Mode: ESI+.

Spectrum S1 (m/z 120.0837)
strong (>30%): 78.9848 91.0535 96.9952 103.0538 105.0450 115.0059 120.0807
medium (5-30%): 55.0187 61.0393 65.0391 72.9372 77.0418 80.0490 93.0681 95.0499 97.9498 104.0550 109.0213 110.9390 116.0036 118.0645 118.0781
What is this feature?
No confident formula. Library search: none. Retention time: 2.0 min.

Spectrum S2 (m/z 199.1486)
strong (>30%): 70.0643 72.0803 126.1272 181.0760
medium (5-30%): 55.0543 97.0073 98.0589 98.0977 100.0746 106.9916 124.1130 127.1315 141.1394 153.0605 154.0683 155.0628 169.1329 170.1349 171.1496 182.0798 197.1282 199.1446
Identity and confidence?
Small ions: 55.0543 C4H7+. No confident formula. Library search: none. Retention time: 2.2 min.

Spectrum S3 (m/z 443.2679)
strong (>30%): 233.1261 [C11H18N2NaO2+] 235.1054 [C10H16N2NaO3+]
medium (5-30%): 211.1446 234.1298 251.1366 [C11H20N2NaO3+] 274.1534
weak (<5%): 212.1474 236.1104 252.1420 285.0785
What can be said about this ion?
Composition C22H36N4NaO4+; not identified further. A better scan would help confirm this. (p = 0.94). Retention time: 2.3 min.

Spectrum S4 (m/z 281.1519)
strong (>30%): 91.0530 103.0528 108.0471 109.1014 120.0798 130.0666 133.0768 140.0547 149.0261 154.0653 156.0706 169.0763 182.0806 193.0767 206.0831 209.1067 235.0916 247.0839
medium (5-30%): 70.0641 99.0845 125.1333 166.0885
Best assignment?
Small ions: 125.1333 C9H17+, 109.1014 C8H13+, 70.0641 C4H8N+. Commonly read as 70.0641 (proline immonium), though other structures fit. No confident formula. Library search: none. Retention time: 2.1 min.

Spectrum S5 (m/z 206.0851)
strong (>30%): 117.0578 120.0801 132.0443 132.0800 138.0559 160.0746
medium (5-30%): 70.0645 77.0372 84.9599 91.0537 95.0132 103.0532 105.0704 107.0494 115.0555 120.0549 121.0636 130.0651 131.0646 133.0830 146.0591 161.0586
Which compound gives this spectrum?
Small ions: 132.0800 C9H10N+, 70.0645 C4H8N+. No confident formula. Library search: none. Retention time: 2.2 min.

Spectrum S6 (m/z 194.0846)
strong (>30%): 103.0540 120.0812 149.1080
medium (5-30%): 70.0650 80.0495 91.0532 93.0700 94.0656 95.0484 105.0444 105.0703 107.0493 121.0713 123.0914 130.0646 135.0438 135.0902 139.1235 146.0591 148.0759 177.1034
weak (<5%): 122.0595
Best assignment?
Mass differences fit C2H2O3 to 120.0812. Small ions: 70.0650 C4H8N+. No confident formula. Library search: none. Retention time: 2.1 min.

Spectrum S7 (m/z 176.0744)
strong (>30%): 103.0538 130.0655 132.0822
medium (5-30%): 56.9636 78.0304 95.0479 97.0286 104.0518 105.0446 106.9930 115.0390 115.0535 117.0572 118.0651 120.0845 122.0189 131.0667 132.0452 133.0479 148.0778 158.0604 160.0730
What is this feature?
Mass differences fit CO to 148.0778, CO2 to 132.0822. No confident formula. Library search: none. Retention time: 2.1 min.

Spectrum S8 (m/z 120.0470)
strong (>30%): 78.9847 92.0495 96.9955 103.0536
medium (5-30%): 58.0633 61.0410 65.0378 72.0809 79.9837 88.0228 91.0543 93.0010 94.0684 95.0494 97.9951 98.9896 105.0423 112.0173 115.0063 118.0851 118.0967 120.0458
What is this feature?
Small ions: 72.0809 C4H10N+. No confident formula. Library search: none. Retention time: 2.2 min.

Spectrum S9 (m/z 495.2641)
strong (>30%): 136.0755 [C8H10NO+] 277.1553 [C15H21N2O3+]
medium (5-30%): 86.0960 [C5H12N+] 107.0489 [C7H7O+] 120.0805 [C8H10N+] 171.1121 [C8H15N2O2+] 204.1380 [C13H18NO+] 219.1123 [C12H15N2O2+] 249.1613 278.1571
weak (<5%): 137.0783 318.1783
Annotation?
Ion C27H35N4O5+, likely [M+H]+ of C27H34N4O5; structure open. (p = 0.70). Retention time: 2.0 min.

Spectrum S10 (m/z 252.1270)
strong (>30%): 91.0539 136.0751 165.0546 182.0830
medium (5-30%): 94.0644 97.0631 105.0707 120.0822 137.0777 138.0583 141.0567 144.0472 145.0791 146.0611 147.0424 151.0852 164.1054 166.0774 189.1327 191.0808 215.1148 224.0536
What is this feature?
Tentative composition C13H18NO4+. Retention time: 1.9 min.

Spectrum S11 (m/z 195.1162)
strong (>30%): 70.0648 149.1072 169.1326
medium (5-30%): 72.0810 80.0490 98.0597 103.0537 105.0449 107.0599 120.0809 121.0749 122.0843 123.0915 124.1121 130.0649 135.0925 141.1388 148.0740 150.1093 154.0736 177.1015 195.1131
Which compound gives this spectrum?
Mass differences fit C2H4O2 to 135.0925. Small ions: 103.0537 C8H7+, 72.0810 C4H10N+. No confident formula. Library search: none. Retention time: 2.2 min.

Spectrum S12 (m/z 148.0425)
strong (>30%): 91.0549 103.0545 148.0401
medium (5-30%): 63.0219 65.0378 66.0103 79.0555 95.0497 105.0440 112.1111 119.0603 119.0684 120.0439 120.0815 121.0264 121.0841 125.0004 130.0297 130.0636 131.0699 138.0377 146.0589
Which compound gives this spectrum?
Mass differences fit H2O to 130.0297. No confident formula. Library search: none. Retention time: 2.1 min.

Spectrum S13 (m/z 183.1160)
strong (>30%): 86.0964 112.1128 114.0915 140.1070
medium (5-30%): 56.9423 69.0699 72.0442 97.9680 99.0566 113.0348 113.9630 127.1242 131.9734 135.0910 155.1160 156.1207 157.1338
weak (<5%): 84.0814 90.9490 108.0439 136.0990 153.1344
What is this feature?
Small ions: 69.0699 C5H9+. No confident formula. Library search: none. Retention time: 1.9 min.

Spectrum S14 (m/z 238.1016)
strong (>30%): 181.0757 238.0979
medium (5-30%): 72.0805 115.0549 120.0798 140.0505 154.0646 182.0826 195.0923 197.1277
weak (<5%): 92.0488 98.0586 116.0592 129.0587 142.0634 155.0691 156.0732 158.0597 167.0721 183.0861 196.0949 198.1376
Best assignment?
Mass differences fit HNCO to 195.0923. Small ions: 115.0549 C9H7+, 92.0488 C6H6N+, 72.0805 C4H10N+. No confident formula. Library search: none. Retention time: 2.0 min.

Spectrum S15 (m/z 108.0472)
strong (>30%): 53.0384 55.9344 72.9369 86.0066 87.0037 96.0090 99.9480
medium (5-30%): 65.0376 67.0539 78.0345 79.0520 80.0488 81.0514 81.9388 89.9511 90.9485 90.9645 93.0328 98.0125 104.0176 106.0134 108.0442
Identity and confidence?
Mass differences fit CH2O to 78.0345. No confident formula. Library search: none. Retention time: 2.1 min.

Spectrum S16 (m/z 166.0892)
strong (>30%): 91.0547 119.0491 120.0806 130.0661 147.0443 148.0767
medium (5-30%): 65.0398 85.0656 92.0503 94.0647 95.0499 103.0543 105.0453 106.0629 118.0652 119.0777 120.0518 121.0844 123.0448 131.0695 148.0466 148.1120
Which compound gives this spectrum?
Ion C9H12NO2+, likely [M+H]+ of C9H11NO2; structure open. Retention time: 2.3 min.

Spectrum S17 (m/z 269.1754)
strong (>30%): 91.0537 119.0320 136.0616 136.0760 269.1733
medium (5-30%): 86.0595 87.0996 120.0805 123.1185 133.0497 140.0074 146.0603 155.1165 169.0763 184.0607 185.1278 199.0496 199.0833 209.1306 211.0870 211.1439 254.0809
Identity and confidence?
Small ions: 120.0805 C8H10N+, 91.0537 C7H7+. Commonly read as 91.0537 (benzyl or tropylium), though other structures fit. No confident formula. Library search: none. Retention time: 2.0 min.

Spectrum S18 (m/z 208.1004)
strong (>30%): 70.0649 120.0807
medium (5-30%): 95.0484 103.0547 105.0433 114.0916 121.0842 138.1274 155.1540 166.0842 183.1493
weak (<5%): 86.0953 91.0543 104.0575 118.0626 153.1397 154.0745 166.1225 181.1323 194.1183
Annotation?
Small ions: 114.0916 C6H12NO+, 70.0649 C4H8N+. Commonly read as 70.0649 (proline immonium), though other structures fit. No confident formula. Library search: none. Retention time: 2.3 min.

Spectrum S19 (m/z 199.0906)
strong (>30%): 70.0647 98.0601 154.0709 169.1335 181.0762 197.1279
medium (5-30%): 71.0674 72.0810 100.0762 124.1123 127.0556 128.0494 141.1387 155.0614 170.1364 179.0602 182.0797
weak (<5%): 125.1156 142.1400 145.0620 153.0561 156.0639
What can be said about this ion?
Small ions: 124.1123 C8H14N+, 100.0762 C5H10NO+, 72.0810 C4H10N+, 70.0647 C4H8N+. Commonly read as 70.0647 (proline immonium), though other structures fit. No confident formula. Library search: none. Retention time: 2.1 min.

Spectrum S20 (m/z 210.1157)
strong (>30%): 91.0530 [C7H7+] 120.0802 [C8H10N+ (C3H6O3 lost)] 151.0749 [C9H11O2+ (C2H5NO lost)] 153.1386
medium (5-30%): 68.0495 [C4H6N+] 70.0651 [C4H8N+] 95.0485 [C6H7O+] 98.0597 [C5H8NO+] 103.0538 [C8H7+] 105.0447 113.0709 114.0920 [C6H12NO+ (C5H4O2 lost)] 119.0499 [C8H7O+ (C3H9NO2 lost)] 121.0825 124.1107 [C8H14N+ (C3H2O3 lost)] 125.0727 152.0584 152.0789 155.1547 163.1231 181.1319 183.1512
What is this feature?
Ion C11H16NO3+, likely [M+H]+ of C11H15NO3; structure open. (p = 0.82). Retention time: 1.9 min.

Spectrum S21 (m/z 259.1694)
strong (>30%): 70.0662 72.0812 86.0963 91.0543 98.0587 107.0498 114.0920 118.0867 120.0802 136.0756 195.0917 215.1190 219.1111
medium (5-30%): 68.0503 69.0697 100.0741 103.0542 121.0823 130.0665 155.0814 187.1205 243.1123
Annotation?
Small ions: 107.0498 C7H7O+, 103.0542 C8H7+, 91.0543 C7H7+, 86.0963 C5H12N+, 72.0812 C4H10N+, 69.0697 C5H9+, 68.0503 C4H6N+. Commonly read as 91.0543 (benzyl or tropylium), 86.0963 (leucine or isoleucine immonium), though other structures fit. No confident formula. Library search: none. Retention time: 2.2 min.

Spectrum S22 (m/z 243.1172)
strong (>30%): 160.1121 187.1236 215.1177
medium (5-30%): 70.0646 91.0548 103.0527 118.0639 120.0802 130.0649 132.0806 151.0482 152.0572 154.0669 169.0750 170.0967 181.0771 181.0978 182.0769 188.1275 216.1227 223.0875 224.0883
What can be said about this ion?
Small ions: 120.0802 C8H10N+, 91.0548 C7H7+, 70.0646 C4H8N+. Commonly read as 91.0548 (benzyl or tropylium), though other structures fit. No confident formula. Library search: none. Retention time: 2.3 min.

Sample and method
Acquired on: Xevo G2 Q-Tof
Study design: Saprobic Stachybotrys fungi isolated from semi-arid regions of Brazil were cultured with different additives, likely to induce spirolactam/spirolactone metabolites. Each treatment has a matching blank (medium) sample.
Run details: run type: medium control
Study: Stachybotrys at
